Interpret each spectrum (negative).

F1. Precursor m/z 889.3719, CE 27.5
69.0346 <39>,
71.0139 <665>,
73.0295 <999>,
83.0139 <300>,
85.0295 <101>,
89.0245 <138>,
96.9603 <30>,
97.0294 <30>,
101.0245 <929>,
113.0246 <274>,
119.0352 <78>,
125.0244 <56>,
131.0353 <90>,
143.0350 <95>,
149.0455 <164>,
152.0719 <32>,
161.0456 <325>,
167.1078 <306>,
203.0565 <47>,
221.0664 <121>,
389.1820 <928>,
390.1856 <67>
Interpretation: Ion formula probably C41H61O21-.
Peaks: 71.0139: C3H3O2-; 73.0295: C3H5O2-; 83.0139: C4H3O2-; 85.0295: C4H5O2-; 89.0245: C3H5O3-; 101.0245: C4H5O3-; 113.0246: C5H5O3-; 119.0352: C4H7O4-; 125.0244: C6H5O3-; 131.0353: C5H7O4-; 143.0350: C6H7O4-; 149.0455: C5H9O5-; 161.0456: C6H9O5-; 167.1078: C10H15O2-; 203.0565: C8H11O6-; 221.0664: C8H13O7-; 389.1820: C18H29O9-

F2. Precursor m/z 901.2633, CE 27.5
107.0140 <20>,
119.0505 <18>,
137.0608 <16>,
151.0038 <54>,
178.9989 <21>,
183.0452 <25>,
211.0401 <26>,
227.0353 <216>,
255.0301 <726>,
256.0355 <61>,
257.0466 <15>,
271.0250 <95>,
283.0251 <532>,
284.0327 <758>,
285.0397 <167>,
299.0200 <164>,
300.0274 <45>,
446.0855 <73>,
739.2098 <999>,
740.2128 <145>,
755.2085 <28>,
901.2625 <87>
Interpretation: C39H49O24-; most likely C39H50O24 as [M-H]-. No structure assigned. Likely class: Flavonoids.
Peaks: 227.0353: C13H7O4-; 284.0327: C15H8O6-•; 739.2098: C33H39O19-; 901.2625: C39H49O24- (precursor)
Possible structures for C39H50O24 [M-H]- (probability): CC1OC(OCC2OC(Oc3c(-c4ccc(O)cc4)oc4cc(OC5OC(CO)C(O)C(O)C5O)cc(O)c4c3=O)C(OC3OC(C)C(O)C(O)C3O)C(O)C2O)C(O)C(O)C1O, p=0.19; something else, p=0.81

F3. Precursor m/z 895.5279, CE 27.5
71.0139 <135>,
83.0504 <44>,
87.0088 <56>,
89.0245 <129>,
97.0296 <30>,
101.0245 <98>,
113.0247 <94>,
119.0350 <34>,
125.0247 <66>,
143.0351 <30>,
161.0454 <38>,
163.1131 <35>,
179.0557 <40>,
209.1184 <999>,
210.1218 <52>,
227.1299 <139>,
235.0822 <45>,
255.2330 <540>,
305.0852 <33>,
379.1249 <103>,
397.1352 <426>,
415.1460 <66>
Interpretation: Ion formula probably C44H79O18-.
Peaks: 71.0139: C3H3O2-; 83.0504: C5H7O-; 87.0088: C3H3O3-; 89.0245: C3H5O3-; 101.0245: C4H5O3-; 113.0247: C5H5O3-; 125.0247: C6H5O3-; 179.0557: C6H11O6-; 209.1184: C12H17O3-; 227.1299: C12H19O4-; 235.0822: C9H15O7-; 255.2330: C16H31O2-; 379.1249: C15H23O11-; 397.1352: C15H25O12-; 415.1460: C15H27O13-

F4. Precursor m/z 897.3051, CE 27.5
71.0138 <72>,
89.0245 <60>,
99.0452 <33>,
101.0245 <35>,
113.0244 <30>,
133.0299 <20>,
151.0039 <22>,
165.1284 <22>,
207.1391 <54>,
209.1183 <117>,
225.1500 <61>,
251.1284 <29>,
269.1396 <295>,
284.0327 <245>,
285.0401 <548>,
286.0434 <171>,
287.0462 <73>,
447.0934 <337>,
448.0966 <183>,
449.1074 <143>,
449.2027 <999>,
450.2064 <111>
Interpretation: By mass alone: 89.0245 C3H5O3-, 71.0138 C3H3O2-. No confident formula. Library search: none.

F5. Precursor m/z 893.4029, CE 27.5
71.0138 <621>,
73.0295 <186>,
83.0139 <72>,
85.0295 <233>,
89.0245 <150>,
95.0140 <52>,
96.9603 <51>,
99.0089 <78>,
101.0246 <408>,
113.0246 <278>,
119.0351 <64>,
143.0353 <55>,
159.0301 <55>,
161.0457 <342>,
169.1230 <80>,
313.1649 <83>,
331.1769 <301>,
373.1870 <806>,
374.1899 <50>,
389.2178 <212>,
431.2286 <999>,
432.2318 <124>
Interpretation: By mass alone: 161.0457 C6H9O5-, 159.0301 C6H7O5-, 143.0353 C6H7O4-, 119.0351 C4H7O4-, 113.0246 C5H5O3-, 101.0246 C4H5O3-, 99.0089 C4H3O3-, 95.0140 C5H3O2-, 89.0245 C3H5O3-, 85.0295 C4H5O2-, 83.0139 C4H3O2-, 73.0295 C3H5O2-, 71.0138 C3H3O2-. No confident formula. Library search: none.

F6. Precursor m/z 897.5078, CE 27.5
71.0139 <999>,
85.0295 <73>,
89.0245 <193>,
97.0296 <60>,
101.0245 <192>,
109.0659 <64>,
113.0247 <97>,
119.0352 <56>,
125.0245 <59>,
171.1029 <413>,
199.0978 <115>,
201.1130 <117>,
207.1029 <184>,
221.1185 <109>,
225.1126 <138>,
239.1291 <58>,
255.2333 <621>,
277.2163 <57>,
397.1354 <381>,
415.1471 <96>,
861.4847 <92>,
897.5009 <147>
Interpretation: C43H77O19-; most likely C43H78O19 as [M-H]-. No structure assigned.
Peaks: 71.0139: C3H3O2-; 85.0295: C4H5O2-; 89.0245: C3H5O3-; 97.0296: C5H5O2-; 101.0245: C4H5O3-; 109.0659: C7H9O-; 113.0247: C5H5O3-; 119.0352: C4H7O4-; 125.0245: C6H5O3-; 171.1029: C9H15O3-; 199.0978: C10H15O4-; 201.1130: C10H17O4-; 207.1029: C12H15O3-; 221.1185: C13H17O3-; 225.1126: C12H17O4-; 239.1291: C13H19O4-; 255.2333: C16H31O2-; 397.1354: C15H25O12-; 415.1471: C15H27O13-; 861.4847: C43H73O17-; 897.5009: C43H77O19- (precursor)

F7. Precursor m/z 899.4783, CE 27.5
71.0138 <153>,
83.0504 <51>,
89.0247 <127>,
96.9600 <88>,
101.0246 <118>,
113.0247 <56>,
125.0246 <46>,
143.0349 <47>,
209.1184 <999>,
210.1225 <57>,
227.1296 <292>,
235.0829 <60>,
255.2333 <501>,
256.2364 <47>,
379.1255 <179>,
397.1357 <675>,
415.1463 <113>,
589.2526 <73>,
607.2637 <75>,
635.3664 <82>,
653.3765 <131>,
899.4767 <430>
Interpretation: By mass alone: 113.0247 C5H5O3-, 101.0246 C4H5O3-, 89.0247 C3H5O3-, 83.0504 C5H7O-, 71.0138 C3H3O2-. No confident formula. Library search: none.

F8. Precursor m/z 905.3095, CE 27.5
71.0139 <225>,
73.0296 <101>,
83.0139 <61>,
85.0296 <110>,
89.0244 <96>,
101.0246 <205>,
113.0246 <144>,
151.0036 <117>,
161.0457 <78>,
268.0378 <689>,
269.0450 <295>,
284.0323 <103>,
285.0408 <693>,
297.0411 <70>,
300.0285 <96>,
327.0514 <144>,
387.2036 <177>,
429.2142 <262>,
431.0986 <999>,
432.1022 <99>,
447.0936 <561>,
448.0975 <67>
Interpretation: Ion formula probably C43H53O21-.
Peaks: 71.0139: C3H3O2-; 73.0296: C3H5O2-; 83.0139: C4H3O2-; 85.0296: C4H5O2-; 89.0244: C3H5O3-; 101.0246: C4H5O3-; 113.0246: C5H5O3-; 161.0457: C6H9O5-; 268.0378: C15H8O5-•; 269.0450: C15H9O5-; 284.0323: C15H8O6-•; 285.0408: C15H9O6-; 297.0411: C16H9O6-; 327.0514: C17H11O7-; 387.2036: C19H31O8-; 429.2142: C21H33O9-; 431.0986: C21H19O10-; 447.0936: C21H19O11-

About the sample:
Source given for the study: Amorpha fruticosa
Acquired on: Q Exactive
Project: Reference metabolome of Amorpha fruticosa, several tissues, redundant spectra removed
